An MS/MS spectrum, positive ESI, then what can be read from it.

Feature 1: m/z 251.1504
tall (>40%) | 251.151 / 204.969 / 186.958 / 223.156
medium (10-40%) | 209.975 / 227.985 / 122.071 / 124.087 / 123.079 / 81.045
Tentative composition C12H19N4O2+. A better scan would help confirm this. Some main peaks are unassigned, so the spectrum may be mixed. Observed at 43 s.

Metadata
Source: Pseudo-nitzschia galaxiae
MS platform: Q-Exactive
Material: culture dissolved organic matter
Extract: filtered (DOM)
Study: Pseudonitzschia Metabolomes
Tags: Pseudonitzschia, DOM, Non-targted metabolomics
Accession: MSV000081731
